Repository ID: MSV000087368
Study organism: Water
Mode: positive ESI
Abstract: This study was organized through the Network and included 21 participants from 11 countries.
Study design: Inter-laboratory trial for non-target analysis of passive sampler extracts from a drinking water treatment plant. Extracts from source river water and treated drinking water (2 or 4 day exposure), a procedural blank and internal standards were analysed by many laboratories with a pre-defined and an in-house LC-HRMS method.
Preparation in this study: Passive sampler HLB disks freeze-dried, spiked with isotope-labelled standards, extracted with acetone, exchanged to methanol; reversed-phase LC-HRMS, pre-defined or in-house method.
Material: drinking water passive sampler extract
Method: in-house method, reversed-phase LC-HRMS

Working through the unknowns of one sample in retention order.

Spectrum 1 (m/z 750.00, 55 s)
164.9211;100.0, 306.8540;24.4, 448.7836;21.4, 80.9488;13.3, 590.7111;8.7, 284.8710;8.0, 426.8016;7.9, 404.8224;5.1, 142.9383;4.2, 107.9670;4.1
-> Likely siloxane background ion. This scan alone may not settle the call. Confidence 0.93.

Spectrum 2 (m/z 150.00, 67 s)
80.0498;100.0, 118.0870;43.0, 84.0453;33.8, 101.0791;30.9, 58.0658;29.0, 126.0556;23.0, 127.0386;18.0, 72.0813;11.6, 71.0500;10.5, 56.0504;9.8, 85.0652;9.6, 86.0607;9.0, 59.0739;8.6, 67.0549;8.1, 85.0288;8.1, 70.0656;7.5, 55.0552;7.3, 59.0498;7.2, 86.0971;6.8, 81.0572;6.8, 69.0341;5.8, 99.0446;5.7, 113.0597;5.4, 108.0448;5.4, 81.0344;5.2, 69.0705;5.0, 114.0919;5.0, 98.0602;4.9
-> Low-mass fragments fit 85.0288 C4H5O2+.

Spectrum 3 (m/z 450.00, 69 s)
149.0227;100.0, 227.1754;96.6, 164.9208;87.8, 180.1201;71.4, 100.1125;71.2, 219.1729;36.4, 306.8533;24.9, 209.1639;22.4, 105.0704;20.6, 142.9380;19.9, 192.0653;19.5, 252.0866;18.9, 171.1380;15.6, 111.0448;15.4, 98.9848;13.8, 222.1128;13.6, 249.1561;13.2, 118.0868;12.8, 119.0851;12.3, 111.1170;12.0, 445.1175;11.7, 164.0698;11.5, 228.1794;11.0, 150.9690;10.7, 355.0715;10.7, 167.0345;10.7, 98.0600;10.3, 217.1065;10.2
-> Likely inorganic or metal-containing ion. This scan alone may not settle the call. Confidence 0.78.
